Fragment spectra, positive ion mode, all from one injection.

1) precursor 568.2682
86.0965 76 C5H12N+
92.0494 91 C6H6N+
97.0648 44 C6H9O+
108.0443 148 C6H6NO+
113.1072 35
115.0753 47 C6H11O2+
120.0807 75 C8H10N+
129.0698 142 C10H9+
131.0855 61 C10H11+
146.0964 56 C10H12N+
156.0114 999 C6H6NO2S+
189.1022 77 C11H13N2O+
200.1432 35
202.1590 120 C14H20N+
241.1005 168
245.1646 351 C15H21N2O+
261.1593 50 C15H21N2O2+
392.2003 233 C20H30N3O3S+
418.1790 43 C21H28N3O4S+
Interpretation: Tentative composition C27H42N3O8S+. Likely class: Benzene and substituted derivatives. RT = 4.1 min

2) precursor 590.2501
172.0734 36 C9H11NNaO+
180.1012 24
215.1155 39 C11H16N2NaO+
343.1645 30
397.1559 86 C20H26N2NaO3S+
414.1822 784 C20H29N3NaO3S+
415.1855 76
440.1609 45 C21H27N3NaO4S+
458.1721 41 C21H29N3NaO5S+
590.2510 999 C27H41N3NaO8S+ precursor
Interpretation: Tentative composition C27H41N3NaO8S+. Likely class: Benzene and substituted derivatives. This ion alone may not settle the call. RT = 4.1 min

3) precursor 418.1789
57.0703 40
72.0810 47 C4H10N+
86.0965 154 C5H12N+
92.0494 184 C6H6N+
108.0443 380 C6H6NO+
110.0599 44 C6H8NO+
120.0807 44 C8H10N+
129.0698 302 C10H9+
131.0855 117 C10H11+
146.0965 62 C10H12N+
156.0113 999 C6H6NO2S+
157.0150 36
172.0756 42 C11H10NO+
189.1022 150 C11H13N2O+
200.1434 32
202.1589 126 C14H20N+
245.1646 313 C15H21N2O+
261.1593 52 C15H21N2O2+
418.1781 40 C21H28N3O4S+ precursor
Interpretation: [M+H]+ of C21H27N3O4S; a weak lead is CC(C)CN(CC1OC(=O)NC1Cc1ccccc1)S(=O)(=O)c1ccc(N)cc1 or something close to it. Likely class: Benzene and substituted derivatives. RT = 4.1 min.
Structure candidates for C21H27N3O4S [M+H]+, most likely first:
34% CC(C)CN(CC1OC(=O)NC1Cc1ccccc1)S(=O)(=O)c1ccc(N)cc1
7% CC(C)CN(CC(O)C(Cc1ccccc1)N=C=O)S(=O)(=O)c1ccc(N)cc1
59% none of these

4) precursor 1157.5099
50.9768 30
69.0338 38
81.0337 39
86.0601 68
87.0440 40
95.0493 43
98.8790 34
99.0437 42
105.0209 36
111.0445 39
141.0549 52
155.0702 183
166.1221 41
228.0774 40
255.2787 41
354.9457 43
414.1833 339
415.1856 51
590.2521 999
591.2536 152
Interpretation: Tentative composition C54H82N6NaO16S2+. This ion alone may not settle the call. Much of the strong signal is not assigned to this ion. RT = 4.2 min

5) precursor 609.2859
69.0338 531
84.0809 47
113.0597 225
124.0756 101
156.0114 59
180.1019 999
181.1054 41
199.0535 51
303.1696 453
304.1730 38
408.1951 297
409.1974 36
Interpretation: By mass alone: 124.0756 C7H10NO+, 113.0597 C6H9O2+, 69.0338 C4H5O+. RT = 4.2 min

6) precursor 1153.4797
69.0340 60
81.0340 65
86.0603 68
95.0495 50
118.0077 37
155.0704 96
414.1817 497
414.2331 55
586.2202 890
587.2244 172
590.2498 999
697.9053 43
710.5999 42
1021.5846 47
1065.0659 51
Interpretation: By mass alone: 155.0704 C8H11O3+, 95.0495 C6H7O+, 86.0603 C4H8NO+, 81.0340 C5H5O+, 69.0340 C4H5O+. RT = 4.2 min

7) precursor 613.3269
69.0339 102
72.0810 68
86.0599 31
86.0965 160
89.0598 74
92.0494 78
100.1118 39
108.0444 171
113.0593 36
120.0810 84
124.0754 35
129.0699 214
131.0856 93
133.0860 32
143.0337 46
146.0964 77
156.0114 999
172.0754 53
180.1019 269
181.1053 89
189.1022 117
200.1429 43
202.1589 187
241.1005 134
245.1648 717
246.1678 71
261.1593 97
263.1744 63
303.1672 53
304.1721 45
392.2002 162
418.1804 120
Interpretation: By mass alone: 146.0964 C10H12N+, 131.0856 C10H11+, 129.0699 C10H9+, 120.0810 C8H10N+, 108.0444 C6H6NO+, 92.0494 C6H6N+, 89.0598 C4H9O2+, 86.0965 C5H12N+, 72.0810 C4H10N+, 69.0339 C4H5O+. RT = 4.2 min

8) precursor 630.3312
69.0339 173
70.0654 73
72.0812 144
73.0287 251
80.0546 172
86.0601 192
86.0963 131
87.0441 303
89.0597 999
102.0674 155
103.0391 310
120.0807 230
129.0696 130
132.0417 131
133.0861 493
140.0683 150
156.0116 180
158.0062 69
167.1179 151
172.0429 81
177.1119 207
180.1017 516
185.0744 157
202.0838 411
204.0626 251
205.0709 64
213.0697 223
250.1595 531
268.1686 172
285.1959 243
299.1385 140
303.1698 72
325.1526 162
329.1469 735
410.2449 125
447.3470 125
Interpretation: By mass alone: 167.1179 C9H15N2O+, 133.0861 C6H13O3+, 129.0696 C10H9+, 120.0807 C8H10N+, 103.0391 C4H7O3+, 89.0597 C4H9O2+, 87.0441 C4H7O2+, 86.0963 C5H12N+, 86.0601 C4H8NO+, 73.0287 C3H5O2+, 72.0812 C4H10N+, 70.0654 C4H8N+, 69.0339 C4H5O+. RT = 4.2 min

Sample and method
Organism: Homo sapiens
Mass spectrometer: Q Exactive
This injection: method: C18 RP UHPLC positive, Q Exactive; treatment: stored dry (no buffer); material: stool
Title: Neurogerm Core buffer-stored samples.
Accession: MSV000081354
